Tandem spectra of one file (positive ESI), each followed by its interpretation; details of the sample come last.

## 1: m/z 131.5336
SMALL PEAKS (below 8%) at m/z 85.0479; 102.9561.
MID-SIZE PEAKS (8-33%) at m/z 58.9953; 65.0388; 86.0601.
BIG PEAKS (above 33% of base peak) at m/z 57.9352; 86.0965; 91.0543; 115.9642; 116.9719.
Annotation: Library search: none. Formula: undetermined. RT 13.8 min.

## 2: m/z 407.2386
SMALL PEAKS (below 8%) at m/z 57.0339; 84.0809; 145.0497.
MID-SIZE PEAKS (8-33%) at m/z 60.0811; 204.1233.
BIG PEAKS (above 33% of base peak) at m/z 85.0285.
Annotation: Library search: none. Formula: undetermined. Low-mass fragments fit 85.0285 C4H5O2+, 60.0811 C3H10N+. Possible markers: 85.0285 (the acylcarnitine marker). RT 13.7 min.

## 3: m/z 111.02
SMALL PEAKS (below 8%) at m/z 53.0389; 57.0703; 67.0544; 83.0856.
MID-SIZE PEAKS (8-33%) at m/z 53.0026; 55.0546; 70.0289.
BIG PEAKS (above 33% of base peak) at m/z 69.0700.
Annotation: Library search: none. Formula: undetermined. RT 13.8 min.

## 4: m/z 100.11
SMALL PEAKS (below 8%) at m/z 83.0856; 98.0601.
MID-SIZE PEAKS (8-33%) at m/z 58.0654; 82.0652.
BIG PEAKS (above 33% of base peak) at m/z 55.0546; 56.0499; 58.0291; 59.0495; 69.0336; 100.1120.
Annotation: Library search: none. Formula: undetermined. RT 13.7 min.

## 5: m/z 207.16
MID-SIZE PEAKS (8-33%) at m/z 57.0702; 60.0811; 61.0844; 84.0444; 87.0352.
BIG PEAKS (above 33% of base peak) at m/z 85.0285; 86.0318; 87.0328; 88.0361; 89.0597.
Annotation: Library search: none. Formula: undetermined. Low-mass fragments fit 89.0597 C4H9O2+, 60.0811 C3H10N+, 57.0702 C4H9+. Possible markers: 89.0597 (polyethylene glycol unit). RT 13.8 min.

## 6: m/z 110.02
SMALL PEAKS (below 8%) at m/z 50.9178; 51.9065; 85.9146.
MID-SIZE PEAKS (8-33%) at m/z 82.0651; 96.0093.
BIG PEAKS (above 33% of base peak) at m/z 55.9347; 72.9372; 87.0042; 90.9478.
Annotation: Likely inorganic or metal-containing ion. RT 13.8 min.

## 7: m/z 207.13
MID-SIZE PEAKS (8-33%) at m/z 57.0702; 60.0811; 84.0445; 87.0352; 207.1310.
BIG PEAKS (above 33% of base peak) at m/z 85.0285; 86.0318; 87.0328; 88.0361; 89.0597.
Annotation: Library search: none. Formula: undetermined. RT 13.7 min.

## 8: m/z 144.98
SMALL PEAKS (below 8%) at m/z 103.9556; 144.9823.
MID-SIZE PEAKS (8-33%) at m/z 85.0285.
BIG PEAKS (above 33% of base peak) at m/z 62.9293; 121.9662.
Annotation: Likely inorganic or metal-containing ion. RT 13.8 min.

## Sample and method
MS platform: Q Exactive
Run type: standard
Method: MS/MS fragmentation, positive mode
Material: metabolite standard mixture 3 (sugars, organic acids, phosphates, nucleotides)
Title: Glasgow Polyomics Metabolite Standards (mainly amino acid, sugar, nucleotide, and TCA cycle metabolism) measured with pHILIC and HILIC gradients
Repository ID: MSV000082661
